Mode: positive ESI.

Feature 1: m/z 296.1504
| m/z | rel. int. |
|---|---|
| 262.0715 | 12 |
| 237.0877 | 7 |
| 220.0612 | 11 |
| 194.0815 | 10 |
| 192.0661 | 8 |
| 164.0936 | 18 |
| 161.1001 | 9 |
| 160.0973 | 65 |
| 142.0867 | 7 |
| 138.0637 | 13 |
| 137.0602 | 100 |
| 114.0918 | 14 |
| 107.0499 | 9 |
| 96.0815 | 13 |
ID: By mass alone: 164.0936 C7H10N5+, 160.0973 C7H14NO3+, 142.0867 C7H12NO2+, 114.0918 C6H12NO+, 107.0499 C7H7O+, 96.0815 C6H10N+. Ranked ion formulas (unconfirmed): C15H22NO5+ (score 0.49, explains 57%). Eluted at 1.7 min.

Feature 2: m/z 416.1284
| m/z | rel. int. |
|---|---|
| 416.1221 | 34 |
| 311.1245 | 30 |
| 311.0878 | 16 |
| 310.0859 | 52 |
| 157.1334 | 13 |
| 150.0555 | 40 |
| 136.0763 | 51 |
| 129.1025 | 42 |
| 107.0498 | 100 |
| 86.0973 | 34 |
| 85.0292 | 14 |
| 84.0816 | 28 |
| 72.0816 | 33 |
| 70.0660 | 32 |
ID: By mass alone: 150.0555 C8H8NO2+, 136.0763 C8H10NO+, 129.1025 C6H13N2O+, 107.0498 C7H7O+, 86.0973 C5H12N+, 85.0292 C4H5O2+, 84.0816 C5H10N+, 72.0816 C4H10N+, 70.0660 C4H8N+. Eluted at 1.7 min.

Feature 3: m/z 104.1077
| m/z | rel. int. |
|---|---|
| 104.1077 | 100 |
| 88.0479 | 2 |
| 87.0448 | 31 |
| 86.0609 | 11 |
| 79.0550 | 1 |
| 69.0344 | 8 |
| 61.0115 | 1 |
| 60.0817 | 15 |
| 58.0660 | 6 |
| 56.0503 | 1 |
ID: Composition C5H14NO+; not identified further. Eluted at 1.7 min.

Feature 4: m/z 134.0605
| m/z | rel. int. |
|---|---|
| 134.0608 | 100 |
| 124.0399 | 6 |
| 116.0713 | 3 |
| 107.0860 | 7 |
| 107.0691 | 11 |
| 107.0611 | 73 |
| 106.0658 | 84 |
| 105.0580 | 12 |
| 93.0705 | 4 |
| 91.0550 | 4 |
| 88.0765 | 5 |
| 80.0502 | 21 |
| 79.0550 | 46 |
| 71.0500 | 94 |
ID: Composition C8H8NO+; not identified further. Eluted at 1.7 min.

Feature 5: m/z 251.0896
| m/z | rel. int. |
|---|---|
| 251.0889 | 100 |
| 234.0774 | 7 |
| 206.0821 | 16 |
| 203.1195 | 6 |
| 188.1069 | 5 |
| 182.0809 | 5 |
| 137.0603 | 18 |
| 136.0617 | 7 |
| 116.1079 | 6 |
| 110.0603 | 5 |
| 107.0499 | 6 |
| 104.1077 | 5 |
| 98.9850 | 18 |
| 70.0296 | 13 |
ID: By mass alone: 116.1079 C6H14NO+, 110.0603 C6H8NO+, 107.0499 C7H7O+, 104.1077 C5H14NO+, 70.0296 C3H4NO+. Eluted at 1.7 min.

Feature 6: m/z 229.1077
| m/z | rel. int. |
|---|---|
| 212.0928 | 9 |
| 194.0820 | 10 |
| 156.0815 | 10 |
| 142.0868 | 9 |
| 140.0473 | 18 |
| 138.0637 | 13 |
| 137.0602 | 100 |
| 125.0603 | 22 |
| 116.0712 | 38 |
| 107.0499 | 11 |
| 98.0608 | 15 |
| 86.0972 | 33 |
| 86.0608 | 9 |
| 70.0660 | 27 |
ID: By mass alone: 156.0815 C11H10N+, 125.0603 C7H9O2+, 107.0499 C7H7O+, 98.0608 C5H8NO+, 86.0972 C5H12N+, 86.0608 C4H8NO+. Eluted at 1.7 min.

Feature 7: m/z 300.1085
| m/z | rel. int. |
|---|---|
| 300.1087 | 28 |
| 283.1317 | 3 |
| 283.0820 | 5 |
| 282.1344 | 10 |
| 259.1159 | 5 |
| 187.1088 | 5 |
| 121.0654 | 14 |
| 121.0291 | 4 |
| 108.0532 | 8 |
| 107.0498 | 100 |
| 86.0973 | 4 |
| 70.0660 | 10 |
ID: Tentative composition C13H18NO7+. Eluted at 1.7 min.
Annotated peaks: m/z 70.0660 C4H8N+ | m/z 86.0973 C5H12N+ | m/z 107.0498 C7H7O+ | m/z 121.0291 C7H5O2+ | m/z 121.0654 C8H9O+ | m/z 283.0820 C13H15O7+ loss of NH3 | m/z 300.1087 C13H18NO7+ precursor

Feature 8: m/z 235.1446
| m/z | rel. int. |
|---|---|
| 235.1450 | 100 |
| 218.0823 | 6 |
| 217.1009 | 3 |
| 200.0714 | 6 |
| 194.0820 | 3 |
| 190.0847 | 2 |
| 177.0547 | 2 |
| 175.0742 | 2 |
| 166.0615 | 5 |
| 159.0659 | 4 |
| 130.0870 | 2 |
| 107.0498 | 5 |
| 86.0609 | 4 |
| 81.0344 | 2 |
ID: Composition C13H19N2O2+; not identified further. This ion alone may not settle the call. Eluted at 1.7 min.
Annotated peaks: m/z 81.0344 C5H5O+ | m/z 86.0609 C4H8NO+ | m/z 107.0498 C7H7O+ | m/z 130.0870 C6H12NO2+ | m/z 235.1450 C13H19N2O2+ precursor

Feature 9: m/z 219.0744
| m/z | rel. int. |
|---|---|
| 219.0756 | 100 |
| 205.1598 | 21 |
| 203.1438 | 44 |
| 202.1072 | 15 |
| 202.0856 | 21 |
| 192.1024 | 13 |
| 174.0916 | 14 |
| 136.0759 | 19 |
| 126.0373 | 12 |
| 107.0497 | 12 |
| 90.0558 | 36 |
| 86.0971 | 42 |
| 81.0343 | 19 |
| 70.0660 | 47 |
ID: Composition C9H12N2NaO3+; not identified further. This ion alone may not settle the call. Eluted at 1.7 min.

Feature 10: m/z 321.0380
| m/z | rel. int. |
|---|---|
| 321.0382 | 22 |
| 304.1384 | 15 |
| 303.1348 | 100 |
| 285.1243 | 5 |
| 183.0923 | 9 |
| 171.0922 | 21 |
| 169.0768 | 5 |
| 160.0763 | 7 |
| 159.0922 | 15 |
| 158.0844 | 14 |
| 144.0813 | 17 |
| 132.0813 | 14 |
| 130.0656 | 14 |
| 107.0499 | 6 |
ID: Tentative composition C13H14KO7+. This ion alone may not settle the call. Much of the strong signal is not assigned to this ion. Eluted at 1.8 min.

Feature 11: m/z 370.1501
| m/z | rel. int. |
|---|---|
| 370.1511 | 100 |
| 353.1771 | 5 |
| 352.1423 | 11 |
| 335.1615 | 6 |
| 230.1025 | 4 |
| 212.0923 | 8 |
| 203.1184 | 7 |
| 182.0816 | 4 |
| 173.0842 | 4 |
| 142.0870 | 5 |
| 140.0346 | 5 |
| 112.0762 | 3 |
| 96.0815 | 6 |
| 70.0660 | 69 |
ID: By mass alone: 142.0870 C7H12NO2+, 140.0346 C6H6NO3+, 96.0815 C6H10N+, 70.0660 C4H8N+. Eluted at 1.8 min.

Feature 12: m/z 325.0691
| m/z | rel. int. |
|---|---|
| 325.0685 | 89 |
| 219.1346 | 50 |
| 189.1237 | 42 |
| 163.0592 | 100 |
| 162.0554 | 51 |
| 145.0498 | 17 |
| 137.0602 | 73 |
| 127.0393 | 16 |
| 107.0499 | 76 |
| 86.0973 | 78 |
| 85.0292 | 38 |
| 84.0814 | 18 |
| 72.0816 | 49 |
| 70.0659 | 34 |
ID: By mass alone: 127.0393 C6H7O3+, 107.0499 C7H7O+, 86.0973 C5H12N+, 85.0292 C4H5O2+, 84.0814 C5H10N+, 72.0816 C4H10N+, 70.0659 C4H8N+. Eluted at 1.8 min.

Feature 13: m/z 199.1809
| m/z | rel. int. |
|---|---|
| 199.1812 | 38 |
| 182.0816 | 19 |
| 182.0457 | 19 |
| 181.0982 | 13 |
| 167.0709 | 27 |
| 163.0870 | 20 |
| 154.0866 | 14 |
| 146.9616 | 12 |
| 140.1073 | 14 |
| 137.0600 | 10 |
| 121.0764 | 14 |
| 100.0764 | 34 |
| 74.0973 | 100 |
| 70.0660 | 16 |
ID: Ion C11H23N2O+, likely [M+H]+ of C11H22N2O; structure open. Likely class: Organic carbonic acids and derivatives. Eluted at 1.8 min.
Annotated peaks: m/z 70.0660 C4H8N+ | m/z 74.0973 C4H12N+ | m/z 100.0764 C5H10NO+ loss of C6H13N | m/z 140.1073 C8H14NO+ loss of C3H9N | m/z 199.1812 C11H23N2O+ precursor
Structure candidates for C11H22N2O [M+H]+, most likely first: 0.15 3-cyclohexyl-1,1-diethylurea, CCN(CC)C(=O)NC1CCCCC1 | 0.05 3-(cyclopentylmethyl)-1,1-diethylurea, CCN(CC)C(=O)NCC1CCCC1 | 0.80 none of these

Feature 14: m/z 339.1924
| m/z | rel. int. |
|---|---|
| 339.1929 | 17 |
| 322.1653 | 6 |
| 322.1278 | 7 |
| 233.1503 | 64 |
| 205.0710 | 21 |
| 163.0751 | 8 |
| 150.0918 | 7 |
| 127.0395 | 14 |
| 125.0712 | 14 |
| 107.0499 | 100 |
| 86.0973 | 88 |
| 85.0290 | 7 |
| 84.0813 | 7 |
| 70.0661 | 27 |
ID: Ranked ion formulas (unconfirmed): C17H27N2O5+ (score 0.88, explains 62%). Top candidate: [M+H]+ of C17H26N2O5. Assuming C17H27N2O5+: fragments: 233.1503 C10H21N2O4+, 150.0918 C9H12NO+, 127.0395 C6H7O3+, 125.0712 C6H9N2O+, 107.0499 C7H7O+, 86.0973 C5H12N+, 85.0290 C4H5O2+, 84.0813 C5H10N+, 70.0661 C4H8N+. Eluted at 1.8 min.

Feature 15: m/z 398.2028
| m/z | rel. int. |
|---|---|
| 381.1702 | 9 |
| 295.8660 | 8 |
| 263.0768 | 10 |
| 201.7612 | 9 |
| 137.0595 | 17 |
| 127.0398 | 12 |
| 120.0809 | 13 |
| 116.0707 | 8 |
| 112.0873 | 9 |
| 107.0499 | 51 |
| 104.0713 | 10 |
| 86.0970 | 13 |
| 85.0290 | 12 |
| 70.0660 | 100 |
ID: Tentative composition C16H32NO10+. This ion alone may not settle the call. Eluted at 1.8 min.
Annotated peaks: m/z 70.0660 C4H8N+ | m/z 85.0290 C4H5O2+ | m/z 86.0970 C5H12N+ | m/z 104.0713 C4H10NO2+ | m/z 107.0499 C7H7O+ | m/z 116.0707 C5H10NO2+ | m/z 120.0809 C8H10N+ | m/z 127.0398 C6H7O3+ | m/z 137.0595 C8H9O2+

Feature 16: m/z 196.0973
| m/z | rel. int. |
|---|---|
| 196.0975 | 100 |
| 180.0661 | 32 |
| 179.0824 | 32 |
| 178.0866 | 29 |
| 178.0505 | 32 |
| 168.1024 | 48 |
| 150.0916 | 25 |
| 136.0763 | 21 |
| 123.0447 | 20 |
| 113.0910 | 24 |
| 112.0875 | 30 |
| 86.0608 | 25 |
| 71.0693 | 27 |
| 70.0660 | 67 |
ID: Ion C10H14NO3+, likely [M+H]+ of C10H13NO3; structure open. Eluted at 1.8 min.
Annotated peaks: m/z 70.0660 C4H8N+ | m/z 86.0608 C4H8NO+ | m/z 123.0447 C7H7O2+ loss of C3H7NO | m/z 136.0763 C8H10NO+ loss of C2H4O2 | m/z 150.0916 C9H12NO+ loss of CH2O2 | m/z 168.1024 C9H14NO2+ loss of CO | m/z 178.0866 C10H12NO2+ loss of H2O | m/z 180.0661 C9H10NO3+ loss of CH4 | m/z 196.0975 C10H14NO3+ precursor

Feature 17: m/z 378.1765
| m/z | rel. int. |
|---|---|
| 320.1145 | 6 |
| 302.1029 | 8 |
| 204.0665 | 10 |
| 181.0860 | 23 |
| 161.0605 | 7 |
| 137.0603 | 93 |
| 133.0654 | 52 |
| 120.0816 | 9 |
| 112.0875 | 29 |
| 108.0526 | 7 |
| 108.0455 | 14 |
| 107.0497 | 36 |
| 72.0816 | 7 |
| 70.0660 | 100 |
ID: Tentative composition C16H28NO9+. Eluted at 1.8 min.
Annotated peaks: m/z 107.0497 C7H7O+ | m/z 133.0654 C9H9O+ | m/z 137.0603 C8H9O2+ | m/z 161.0605 C10H9O2+ | m/z 181.0860 C10H13O3+ | m/z 204.0665 C11H10NO3+

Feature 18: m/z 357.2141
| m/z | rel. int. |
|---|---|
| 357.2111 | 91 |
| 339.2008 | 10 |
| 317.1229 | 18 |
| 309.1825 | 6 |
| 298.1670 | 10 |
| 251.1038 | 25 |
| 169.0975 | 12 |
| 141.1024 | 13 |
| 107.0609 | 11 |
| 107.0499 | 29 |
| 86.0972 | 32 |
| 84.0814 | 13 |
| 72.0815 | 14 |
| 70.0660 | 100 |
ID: By mass alone: 107.0609 C6H7N2+, 107.0499 C7H7O+, 86.0972 C5H12N+, 84.0814 C5H10N+, 72.0815 C4H10N+. Eluted at 1.8 min.

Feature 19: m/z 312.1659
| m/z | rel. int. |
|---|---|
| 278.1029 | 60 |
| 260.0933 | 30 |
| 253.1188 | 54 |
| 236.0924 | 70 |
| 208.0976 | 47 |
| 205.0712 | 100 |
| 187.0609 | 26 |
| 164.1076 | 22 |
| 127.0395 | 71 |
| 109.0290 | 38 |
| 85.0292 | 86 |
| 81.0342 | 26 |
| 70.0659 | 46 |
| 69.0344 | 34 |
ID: Composition C12H26NO8+; not identified further. Eluted at 1.8 min.
Annotated peaks: m/z 69.0344 C4H5O+ | m/z 81.0342 C5H5O+ | m/z 85.0292 C4H5O2+ | m/z 109.0290 C6H5O2+ | m/z 127.0395 C6H7O3+ | m/z 164.1076 C10H14NO+ | m/z 208.0976 C11H14NO3+

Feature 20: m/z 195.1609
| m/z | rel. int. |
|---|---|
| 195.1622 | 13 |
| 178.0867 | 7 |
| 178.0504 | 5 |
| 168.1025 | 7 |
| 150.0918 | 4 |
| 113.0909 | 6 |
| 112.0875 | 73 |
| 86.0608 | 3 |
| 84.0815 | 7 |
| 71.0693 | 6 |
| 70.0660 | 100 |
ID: Tentative composition C10H19N4+. Eluted at 1.8 min.
Annotated peaks: m/z 70.0660 C4H8N+ | m/z 84.0815 C5H10N+ | m/z 112.0875 C5H10N3+ loss of C5H9N | m/z 195.1622 C10H19N4+ precursor

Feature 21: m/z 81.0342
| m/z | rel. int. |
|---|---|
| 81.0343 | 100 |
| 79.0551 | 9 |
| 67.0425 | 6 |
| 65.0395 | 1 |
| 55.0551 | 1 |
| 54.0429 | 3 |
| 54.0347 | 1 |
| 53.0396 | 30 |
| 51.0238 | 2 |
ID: Tentative composition C5H5O+. Eluted at 1.8 min.
Annotated peaks: m/z 51.0238 C4H3+ loss of CH2O | m/z 53.0396 C4H5+ loss of CO | m/z 81.0343 C5H5O+ precursor

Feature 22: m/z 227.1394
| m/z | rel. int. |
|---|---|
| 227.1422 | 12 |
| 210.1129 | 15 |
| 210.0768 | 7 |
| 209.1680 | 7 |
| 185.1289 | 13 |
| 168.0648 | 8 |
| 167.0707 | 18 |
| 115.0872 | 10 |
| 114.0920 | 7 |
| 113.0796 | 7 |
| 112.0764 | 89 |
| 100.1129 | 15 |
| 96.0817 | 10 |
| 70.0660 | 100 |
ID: Ion C11H19N2O3+, likely [M+H]+ of C11H18N2O3; structure open. Eluted at 1.8 min.
Annotated peaks: m/z 70.0660 C4H8N+ | m/z 96.0817 C6H10N+ | m/z 100.1129 C6H14N+ | m/z 112.0764 C6H10NO+ | m/z 114.0920 C6H12NO+ | m/z 115.0872 C5H11N2O+ | m/z 167.0707 C9H11O3+ loss of C2H8N2 | m/z 185.1289 C9H17N2O2+ loss of C2H2O | m/z 210.1129 C11H16NO3+ loss of NH3 | m/z 227.1422 C11H19N2O3+ precursor

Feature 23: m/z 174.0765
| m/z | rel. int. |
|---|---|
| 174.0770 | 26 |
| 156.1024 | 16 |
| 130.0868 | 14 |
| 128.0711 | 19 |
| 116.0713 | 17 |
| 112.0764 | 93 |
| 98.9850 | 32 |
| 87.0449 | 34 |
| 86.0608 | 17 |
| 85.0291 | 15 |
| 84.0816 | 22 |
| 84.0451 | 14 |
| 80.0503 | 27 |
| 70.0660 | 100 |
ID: Ion C7H12NO4+, likely [M+H]+ of C7H11NO4; structure open. Eluted at 1.8 min.
Annotated peaks: m/z 70.0660 C4H8N+ | m/z 80.0503 C5H6N+ loss of C2H6O4 | m/z 84.0451 C4H6NO+ loss of C3H6O3 | m/z 84.0816 C5H10N+ loss of C2H2O4 | m/z 85.0291 C4H5O2+ loss of C3H7NO2 | m/z 86.0608 C4H8NO+ loss of C3H4O3 | m/z 87.0449 C4H7O2+ loss of C3H5NO2 | m/z 112.0764 C6H10NO+ loss of CH2O3 | m/z 116.0713 C5H10NO2+ loss of C2H2O2 | m/z 128.0711 C6H10NO2+ loss of CH2O2 | m/z 130.0868 C6H12NO2+ loss of CO2 | m/z 174.0770 C7H12NO4+ precursor

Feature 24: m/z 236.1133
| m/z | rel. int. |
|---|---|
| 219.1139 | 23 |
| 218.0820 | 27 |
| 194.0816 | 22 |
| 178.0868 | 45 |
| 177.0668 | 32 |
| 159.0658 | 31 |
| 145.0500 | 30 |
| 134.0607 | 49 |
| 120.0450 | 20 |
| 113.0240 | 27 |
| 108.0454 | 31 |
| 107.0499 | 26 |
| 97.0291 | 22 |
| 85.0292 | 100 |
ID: Tentative composition C9H18NO6+. This spectrum alone may not be enough to confirm it. Eluted at 1.8 min.
Annotated peaks: m/z 85.0292 C4H5O2+ | m/z 97.0291 C5H5O2+ | m/z 107.0499 C7H7O+ | m/z 113.0240 C5H5O3+ | m/z 145.0500 C6H9O4+ loss of C3H9NO2 | m/z 159.0658 C7H11O4+ loss of C2H7NO2

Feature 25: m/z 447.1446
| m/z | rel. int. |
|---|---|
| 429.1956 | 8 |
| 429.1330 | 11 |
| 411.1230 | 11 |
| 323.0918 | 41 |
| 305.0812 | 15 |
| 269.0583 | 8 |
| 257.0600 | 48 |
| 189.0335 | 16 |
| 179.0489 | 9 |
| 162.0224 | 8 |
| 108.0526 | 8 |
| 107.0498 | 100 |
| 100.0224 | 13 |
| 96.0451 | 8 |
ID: Ion C18H27N2O9S+, likely [M+H]+ of C18H26N2O9S; structure open. Eluted at 1.9 min.
Annotated peaks: m/z 96.0451 C5H6NO+ | m/z 100.0224 C4H6NS+ | m/z 107.0498 C7H7O+ | m/z 162.0224 C5H8NO3S+ | m/z 179.0489 C5H11N2O3S+ | m/z 257.0600 C10H13N2O4S+ | m/z 305.0812 C11H17N2O6S+ | m/z 323.0918 C11H19N2O7S+ | m/z 411.1230 C18H23N2O7S+ loss of 2 H2O

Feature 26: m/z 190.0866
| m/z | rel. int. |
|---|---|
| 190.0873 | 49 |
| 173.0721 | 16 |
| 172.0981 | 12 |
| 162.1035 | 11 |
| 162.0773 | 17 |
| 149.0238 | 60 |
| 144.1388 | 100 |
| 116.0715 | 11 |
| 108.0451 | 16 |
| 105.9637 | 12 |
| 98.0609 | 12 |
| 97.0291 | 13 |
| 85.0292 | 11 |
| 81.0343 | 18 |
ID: Composition C11H12NO2+; not identified further. This ion alone may not settle the call. Eluted at 1.9 min.

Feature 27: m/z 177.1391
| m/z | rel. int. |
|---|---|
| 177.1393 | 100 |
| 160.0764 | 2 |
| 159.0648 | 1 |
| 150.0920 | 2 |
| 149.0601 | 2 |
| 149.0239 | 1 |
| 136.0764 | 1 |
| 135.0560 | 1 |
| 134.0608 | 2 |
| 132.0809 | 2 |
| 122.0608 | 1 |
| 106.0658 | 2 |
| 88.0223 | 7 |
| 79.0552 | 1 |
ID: Tentative composition C11H17N2+. This spectrum alone may not be enough to confirm it. Eluted at 1.9 min.

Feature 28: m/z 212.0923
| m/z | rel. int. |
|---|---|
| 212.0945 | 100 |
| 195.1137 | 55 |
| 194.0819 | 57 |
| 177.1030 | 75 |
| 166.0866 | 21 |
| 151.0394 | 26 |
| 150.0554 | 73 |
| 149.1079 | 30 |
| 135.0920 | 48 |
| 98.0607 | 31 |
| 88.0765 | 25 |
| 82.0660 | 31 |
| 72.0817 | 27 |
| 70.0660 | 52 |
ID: Losses from the precursor: H2O to 194.0819, CH2O2 to 166.0866. By mass alone: 151.0394 C8H7O3+, 150.0554 C8H8NO2+, 149.1079 C9H13N2+, 135.0920 C8H11N2+, 98.0607 C5H8NO+, 88.0765 C4H10NO+, 82.0660 C5H8N+, 72.0817 C4H10N+. Eluted at 1.9 min.

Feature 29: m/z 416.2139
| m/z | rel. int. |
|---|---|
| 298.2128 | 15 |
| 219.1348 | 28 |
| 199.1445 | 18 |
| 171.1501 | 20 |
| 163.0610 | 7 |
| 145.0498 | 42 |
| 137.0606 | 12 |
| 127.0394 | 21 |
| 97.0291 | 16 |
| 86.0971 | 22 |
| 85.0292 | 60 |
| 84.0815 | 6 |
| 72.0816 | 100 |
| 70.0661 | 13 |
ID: Composition C16H34NO11+; not identified further. This scan alone may not settle the call. Eluted at 1.9 min.
Annotated peaks: m/z 85.0292 C4H5O2+ | m/z 97.0291 C5H5O2+ | m/z 127.0394 C6H7O3+ | m/z 137.0606 C8H9O2+ | m/z 145.0498 C6H9O4+ | m/z 163.0610 C6H11O5+

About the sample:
Species: Cyrtopodium glutiniferum
Acquired on: Q Exactive Plus
Preparation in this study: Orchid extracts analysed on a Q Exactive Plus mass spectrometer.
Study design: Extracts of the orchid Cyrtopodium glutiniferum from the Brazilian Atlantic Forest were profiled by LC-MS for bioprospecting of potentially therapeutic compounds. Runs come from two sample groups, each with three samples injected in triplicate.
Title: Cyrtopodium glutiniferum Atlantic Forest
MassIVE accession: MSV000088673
